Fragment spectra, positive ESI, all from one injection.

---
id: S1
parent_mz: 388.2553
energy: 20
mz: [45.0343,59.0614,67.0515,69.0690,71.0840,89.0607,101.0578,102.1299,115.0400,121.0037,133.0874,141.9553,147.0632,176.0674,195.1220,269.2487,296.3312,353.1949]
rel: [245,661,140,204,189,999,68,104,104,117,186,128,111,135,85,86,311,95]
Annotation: Best ion formula, uncertain: C16H38NO9+. The call may need more than this one scan. The spectrum may be mixed. Eluted at 1062 s.
Assigned peaks: 45.0343: C2H5O+; 69.0690: C5H9+; 71.0840: C5H11+; 89.0607: C4H9O2+; 101.0578: C5H9O2+; 115.0400: C5H7O3+; 133.0874: C6H13O3+; 147.0632: C6H11O4+; 195.1220: C8H19O5+
Candidates for C16H34O9 [M+NH4]+, with the chance of each: Octaethylene glycol, OCCOCCOCCOCCOCCOCCOCCOCCO 0.34; not listed 0.66

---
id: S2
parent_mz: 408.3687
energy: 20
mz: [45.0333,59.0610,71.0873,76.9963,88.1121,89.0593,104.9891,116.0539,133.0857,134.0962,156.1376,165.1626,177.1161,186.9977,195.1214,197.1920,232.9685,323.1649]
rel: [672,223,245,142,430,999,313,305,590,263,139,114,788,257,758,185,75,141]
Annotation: Small ions: 89.0593 C4H9O2+, 88.1121 C5H14N+, 71.0873 C5H11+, 59.0610 C2H7N2+, 45.0333 C2H5O+. Commonly read as 89.0593 (polyethylene glycol unit), though other structures fit. Eluted at 871 s.

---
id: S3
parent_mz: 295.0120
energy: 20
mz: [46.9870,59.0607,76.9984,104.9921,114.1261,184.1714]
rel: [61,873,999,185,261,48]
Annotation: Small ions: 59.0607 C2H7N2+. Candidate ion formulas, none certain: C11H8N2O6P+ (71% of fragment height). Eluted at 1014 s.

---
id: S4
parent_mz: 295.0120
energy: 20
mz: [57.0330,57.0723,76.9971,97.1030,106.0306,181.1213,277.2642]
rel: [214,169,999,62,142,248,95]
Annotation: Small ions: 57.0330 C3H5O+. Candidate ion formulas, none certain: C12H8ClN2O5+ (56% of fragment height); C11H8N2O6P+ (56% of fragment height). Eluted at 890 s.

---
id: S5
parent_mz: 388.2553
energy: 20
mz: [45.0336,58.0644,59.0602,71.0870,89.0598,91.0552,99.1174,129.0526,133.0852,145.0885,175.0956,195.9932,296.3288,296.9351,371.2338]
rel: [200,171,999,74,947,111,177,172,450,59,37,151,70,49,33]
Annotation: Best ion formula, uncertain: C16H38NO9+. The call may need more than this one scan. The spectrum may be mixed. Eluted at 816 s.
Assigned peaks: 45.0336: C2H5O+; 71.0870: C5H11+; 89.0598: C4H9O2+; 91.0552: C7H7+; 99.1174: C7H15+; 129.0526: C6H9O3+; 133.0852: C6H13O3+
Candidates for C16H34O9 [M+NH4]+, with the chance of each: Octaethylene glycol, OCCOCCOCCOCCOCCOCCOCCOCCO 0.29; not listed 0.71

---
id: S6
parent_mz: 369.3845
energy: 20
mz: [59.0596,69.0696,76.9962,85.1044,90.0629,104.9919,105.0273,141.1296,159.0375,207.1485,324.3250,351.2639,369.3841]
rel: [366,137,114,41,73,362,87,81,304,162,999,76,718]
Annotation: Losses from the precursor: C2H7N to 324.3250. Small ions: 69.0696 C5H9+, 59.0596 C2H7N2+. Eluted at 967 s.

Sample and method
Source given for the study: Mesocricetus auratus
Acquired on: Agilent 6545 QTOF
Sample metadata: material: Brain; chromatography: Reversed phase; Agilent InfinityLab Poroshell 120 EC-C18 (100 x 3mm,2.7um)
Study: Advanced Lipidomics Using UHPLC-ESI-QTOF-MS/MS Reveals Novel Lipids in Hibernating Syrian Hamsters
